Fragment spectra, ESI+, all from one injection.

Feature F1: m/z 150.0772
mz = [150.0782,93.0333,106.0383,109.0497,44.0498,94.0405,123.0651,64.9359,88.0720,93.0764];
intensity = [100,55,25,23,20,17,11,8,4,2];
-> Ion formula probably C6H8N5+. Retention 555 s.

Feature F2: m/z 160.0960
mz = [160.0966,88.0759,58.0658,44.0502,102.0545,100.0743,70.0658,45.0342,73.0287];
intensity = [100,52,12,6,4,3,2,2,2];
assignment = ["precursor","C4H10NO+ loss of C3H4O2","C3H8N+","C2H6N+","C4H8NO2+ loss of C3H6O","","C4H8N+ loss of C3H6O3","",""]
-> Tentatively Betonicine, C[N+]1(C)CC(O)CC1C(=O)[O-] or a related isomer (C7H13NO3, [M+H]+). (p = 0.53). Retention 572 s.
Possible structures for C7H13NO3 [M+H]+ (probability): Betonicine, C[N+]1(C)CC(O)CC1C(=O)[O-], p=0.34 | other, p=0.66

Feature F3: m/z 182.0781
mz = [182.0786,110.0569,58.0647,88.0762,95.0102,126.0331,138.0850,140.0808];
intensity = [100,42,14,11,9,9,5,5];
assignment = ["precursor","C4H9NNaO+ loss of C3H4O2","C3H8N+","C4H10NO+ loss of C3H3NaO2","C3H4NaO2+ loss of C4H9NO","","",""]
-> [M+Na]+ of C7H13NO3; best candidate, uncertain: Betonicine, C[N+]1(C)CC(O)CC1C(=O)[O-]. This ion alone may not settle the call. (p = 0.64). Retention 574 s.

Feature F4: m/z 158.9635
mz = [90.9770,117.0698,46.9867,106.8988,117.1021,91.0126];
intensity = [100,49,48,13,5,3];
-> Reads as inorganic or metal-containing ion. (p = 0.65). Retention 580 s.

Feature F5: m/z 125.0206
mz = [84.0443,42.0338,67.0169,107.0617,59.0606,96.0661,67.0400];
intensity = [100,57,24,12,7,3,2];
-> Composition C4H6NaO3+; not identified further. This ion alone may not settle the call. Some main peaks are unassigned, so the spectrum may be mixed. Retention 597 s.

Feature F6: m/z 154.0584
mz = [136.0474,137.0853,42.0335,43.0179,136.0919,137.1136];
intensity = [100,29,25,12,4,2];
assignment = ["C4H7N3NaO+ loss of H2O","","C2H4N+","C2H3O+","",""]
-> [M+Na]+ of C4H9N3O2; best candidate, uncertain: Creatine, CN(CC(=O)O)C(=N)N. Likely class: Carboxylic acids and derivatives. (p = 0.55). Retention 639 s.
Possible structures for C4H9N3O2 [M+Na]+ (probability): Creatine, CN(CC(=O)O)C(=N)N, p=0.55 | other, p=0.45

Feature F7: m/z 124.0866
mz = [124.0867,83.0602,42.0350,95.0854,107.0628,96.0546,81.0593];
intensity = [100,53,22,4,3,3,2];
assignment = ["precursor","C4H7N2+ loss of C2H3N","","","","C4H6N3+ loss of C2H4",""]
-> Composition C6H10N3+; not identified further. This scan alone may not settle the call. (p = 0.98). Retention 644 s.

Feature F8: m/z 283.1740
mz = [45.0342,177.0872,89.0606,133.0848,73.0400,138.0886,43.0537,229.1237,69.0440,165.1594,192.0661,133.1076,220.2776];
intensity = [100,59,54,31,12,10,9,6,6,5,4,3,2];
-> Ion formula probably C12H27O7+. The call may need more than this one scan. Retention 666 s.

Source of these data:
Source: Homo sapiens
Mass spectrometer: 6545 Q-TOF LC/MS
Study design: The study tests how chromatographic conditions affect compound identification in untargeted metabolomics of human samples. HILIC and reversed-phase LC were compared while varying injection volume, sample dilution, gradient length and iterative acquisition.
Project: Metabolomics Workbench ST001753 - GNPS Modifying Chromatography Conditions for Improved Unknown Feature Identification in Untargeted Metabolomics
